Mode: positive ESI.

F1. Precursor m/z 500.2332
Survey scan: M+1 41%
<mz>55.055</mz><i>0.03</i>
<mz>70.066</mz><i>0.08</i> = C4H8N+
<mz>72.081</mz><i>1.00</i> = C4H10N+
<mz>73.085</mz><i>0.05</i>
<mz>74.061</mz><i>0.10</i> = C3H8NO+
<mz>86.097</mz><i>0.09</i> = C5H12N+
<mz>116.071</mz><i>0.37</i> = C5H10NO2+
<mz>117.074</mz><i>0.03</i>
<mz>118.086</mz><i>0.07</i> = C5H12NO2+
<mz>132.102</mz><i>0.09</i> = C6H14NO2+
<mz>134.091</mz><i>0.03</i>
<mz>185.055</mz><i>0.04</i> = C7H9N2O4+
<mz>215.139</mz><i>0.04</i> = C10H19N2O3+
<mz>225.098</mz><i>0.04</i>
<mz>240.098</mz><i>0.07</i> = C10H14N3O4+
<mz>258.108</mz><i>0.09</i> = C10H16N3O5+
<mz>268.092</mz><i>0.48</i> = C11H14N3O5+
<mz>269.096</mz><i>0.06</i>
<mz>286.103</mz><i>0.18</i> = C11H16N3O6+
<mz>339.166</mz><i>0.10</i>
<mz>367.161</mz><i>0.06</i> = C16H23N4O6+ (C5H11NO3 lost)
<mz>457.173</mz><i>0.05</i>
-> Ion formula probably C21H34N5O9+. Estimated probability 0.69. RT = 6.0 min Collision energy 30.

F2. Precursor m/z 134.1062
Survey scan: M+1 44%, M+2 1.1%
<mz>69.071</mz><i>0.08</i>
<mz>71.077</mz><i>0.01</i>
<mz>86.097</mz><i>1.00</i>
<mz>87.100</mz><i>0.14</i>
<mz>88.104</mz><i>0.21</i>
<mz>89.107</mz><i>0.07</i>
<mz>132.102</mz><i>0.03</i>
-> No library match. No formula scored well. Low-mass fragments fit 86.097 C5H12N+, 69.071 C5H9+. Commonly read as 86.097 (leucine or isoleucine immonium), though other structures fit. RT = 6.0 min Collision energy 30.

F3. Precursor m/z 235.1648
<mz>70.066</mz><i>0.02</i>
<mz>95.061</mz><i>0.02</i>
<mz>103.106</mz><i>0.01</i>
<mz>110.071</mz><i>0.08</i>
<mz>118.086</mz><i>1.00</i> = C5H12NO2+ (C5H11NO2 lost)
<mz>119.090</mz><i>0.06</i>
<mz>130.087</mz><i>0.02</i>
<mz>131.026</mz><i>0.02</i>
<mz>132.011</mz><i>0.03</i>
<mz>135.067</mz><i>0.02</i>
<mz>144.993</mz><i>0.02</i>
<mz>146.060</mz><i>0.02</i>
<mz>165.077</mz><i>0.03</i>
<mz>189.077</mz><i>0.18</i>
<mz>190.061</mz><i>0.30</i>
<mz>191.064</mz><i>0.03</i>
<mz>193.072</mz><i>0.06</i>
<mz>207.088</mz><i>0.02</i>
<mz>212.034</mz><i>0.04</i>
<mz>217.072</mz><i>0.22</i>
<mz>218.056</mz><i>0.08</i>
<mz>218.076</mz><i>0.02</i>
-> Ion formula probably C10H23N2O4+. A better scan would help confirm this. Estimated probability 0.70. The spectrum may be mixed. RT = 6.0 min Collision energy 30.

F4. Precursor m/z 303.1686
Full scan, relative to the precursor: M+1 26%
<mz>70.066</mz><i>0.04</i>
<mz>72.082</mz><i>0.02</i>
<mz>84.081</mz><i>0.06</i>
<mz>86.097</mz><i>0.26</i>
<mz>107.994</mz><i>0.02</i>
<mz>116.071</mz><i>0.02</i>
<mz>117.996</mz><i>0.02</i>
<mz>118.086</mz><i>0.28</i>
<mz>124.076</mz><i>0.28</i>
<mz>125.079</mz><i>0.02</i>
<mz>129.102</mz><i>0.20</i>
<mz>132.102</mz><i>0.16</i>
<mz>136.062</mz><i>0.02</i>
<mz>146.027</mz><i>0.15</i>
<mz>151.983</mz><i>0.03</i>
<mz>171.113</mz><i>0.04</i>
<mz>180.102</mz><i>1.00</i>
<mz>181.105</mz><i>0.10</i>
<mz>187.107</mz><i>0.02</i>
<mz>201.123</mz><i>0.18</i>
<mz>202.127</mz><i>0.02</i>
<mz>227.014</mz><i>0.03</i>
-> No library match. No formula scored well. Low-mass fragments fit 132.102 C6H14NO2+, 129.102 C6H13N2O+, 124.076 C7H10NO+, 118.086 C5H12NO2+, 86.097 C5H12N+, 84.081 C5H10N+. Commonly read as 86.097 (leucine or isoleucine immonium), though other structures fit. RT = 6.0 min Collision energy 30.

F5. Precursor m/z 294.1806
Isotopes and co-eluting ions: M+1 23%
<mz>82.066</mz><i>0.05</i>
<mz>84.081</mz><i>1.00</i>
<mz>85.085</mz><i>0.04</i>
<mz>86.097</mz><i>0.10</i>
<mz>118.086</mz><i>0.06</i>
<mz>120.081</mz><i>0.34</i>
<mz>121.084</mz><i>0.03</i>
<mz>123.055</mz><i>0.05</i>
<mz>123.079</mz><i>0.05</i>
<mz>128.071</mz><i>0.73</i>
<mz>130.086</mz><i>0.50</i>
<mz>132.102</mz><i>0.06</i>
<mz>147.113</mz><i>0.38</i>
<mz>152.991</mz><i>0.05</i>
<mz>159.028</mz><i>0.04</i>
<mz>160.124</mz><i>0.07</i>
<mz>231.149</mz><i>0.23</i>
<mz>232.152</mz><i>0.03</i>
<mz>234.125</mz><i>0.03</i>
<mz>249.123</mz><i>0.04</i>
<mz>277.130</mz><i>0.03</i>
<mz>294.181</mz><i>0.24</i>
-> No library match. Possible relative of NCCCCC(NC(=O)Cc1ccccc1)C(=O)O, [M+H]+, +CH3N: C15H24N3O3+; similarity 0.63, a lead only. Ranked ion formulas (unconfirmed): C15H24N3O3+, score 0.79. Assuming C15H24N3O3+: main product ions: 231.149 C14H19N2O+, 147.113 C6H15N2O2+, 132.102 C6H14NO2+, 130.086 C6H12NO2+, 128.071 C6H10NO2+, 123.055 C6H7N2O+, 120.081 C8H10N+, 118.086 C5H12NO2+, 86.097 C5H12N+, 84.081 C5H10N+, 82.066 C5H8N+. RT = 6.1 min Collision energy 30.

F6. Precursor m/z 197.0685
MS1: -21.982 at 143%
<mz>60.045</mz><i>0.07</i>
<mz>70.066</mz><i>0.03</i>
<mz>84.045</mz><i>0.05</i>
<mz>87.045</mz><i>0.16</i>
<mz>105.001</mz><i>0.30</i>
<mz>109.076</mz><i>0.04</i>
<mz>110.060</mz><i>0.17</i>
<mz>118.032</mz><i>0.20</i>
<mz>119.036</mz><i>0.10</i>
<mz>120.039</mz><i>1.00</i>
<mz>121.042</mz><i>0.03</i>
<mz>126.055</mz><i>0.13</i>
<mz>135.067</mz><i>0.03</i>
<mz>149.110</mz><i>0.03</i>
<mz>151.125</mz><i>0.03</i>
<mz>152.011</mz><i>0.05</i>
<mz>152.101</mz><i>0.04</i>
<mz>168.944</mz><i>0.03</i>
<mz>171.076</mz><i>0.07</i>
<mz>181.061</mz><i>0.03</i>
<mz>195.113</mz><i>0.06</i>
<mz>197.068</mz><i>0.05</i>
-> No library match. No formula scored well. Low-mass fragments fit 126.055 C6H8NO2+, 87.045 C4H7O2+. RT = 6.1 min Collision energy 30.

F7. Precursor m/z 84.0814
<mz>53.003</mz><i>0.01</i>
<mz>54.035</mz><i>0.01</i> = C3H4N+ (C2H6 lost)
<mz>55.055</mz><i>0.04</i> = C4H7+ (CH3N lost)
<mz>56.050</mz><i>0.06</i> = C3H6N+ (C2H4 lost)
<mz>57.058</mz><i>0.03</i>
<mz>57.071</mz><i>0.10</i> = C4H9+ (HCN lost)
<mz>58.066</mz><i>0.01</i> = C3H8N+ (C2H2 lost)
<mz>65.039</mz><i>0.01</i>
<mz>67.055</mz><i>0.10</i> = C5H7+ (NH3 lost)
<mz>68.050</mz><i>0.02</i> = C4H6N+ (CH4 lost)
<mz>69.058</mz><i>0.03</i>
<mz>69.071</mz><i>0.12</i>
<mz>82.066</mz><i>0.05</i>
<mz>84.081</mz><i>1.00</i> = C5H10N+ precursor
-> Ion C5H10N+, likely [M+H]+ of C5H9N; structure open. Estimated probability 0.82. RT = 6.1 min Collision energy 30.
Chance of each structure for C5H9N [M+H]+: 1-Piperideine, C1=NCCCC1 (0.06); 2,3-Dihydro-3-methyl-1H-pyrrole, CC1C=CNC1 (0.05); Tert-Butyl isocyanide, [C-]#[N+]C(C)(C)C (0.04); none of these (0.85)

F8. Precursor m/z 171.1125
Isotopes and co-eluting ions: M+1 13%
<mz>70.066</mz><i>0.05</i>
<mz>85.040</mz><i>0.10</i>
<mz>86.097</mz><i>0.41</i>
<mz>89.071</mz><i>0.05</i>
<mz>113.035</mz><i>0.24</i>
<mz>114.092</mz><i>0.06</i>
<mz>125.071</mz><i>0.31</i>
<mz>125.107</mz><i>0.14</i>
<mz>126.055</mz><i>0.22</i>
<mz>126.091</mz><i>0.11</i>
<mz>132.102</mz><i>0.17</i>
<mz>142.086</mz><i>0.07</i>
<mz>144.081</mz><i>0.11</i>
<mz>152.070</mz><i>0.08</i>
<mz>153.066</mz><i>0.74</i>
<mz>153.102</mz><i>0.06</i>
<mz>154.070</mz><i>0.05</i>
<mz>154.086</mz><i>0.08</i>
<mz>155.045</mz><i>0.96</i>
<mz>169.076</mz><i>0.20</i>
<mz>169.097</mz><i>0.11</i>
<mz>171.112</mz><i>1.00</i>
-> Ion formula C8H15N2O2+; adduct and structure open. RT = 6.1 min Collision energy 30.

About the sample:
Organism or sample type: Mus musculus gut microbiota
Instrument: Thermo Q Exactive Orbitrap
Time: 24 h
Material: culture medium of fecal microbiota
Dose: 4 g/L
Method: HILIC positive mode
Treatment: 13C-inulin
Sample metadata: matrix: Media
Title: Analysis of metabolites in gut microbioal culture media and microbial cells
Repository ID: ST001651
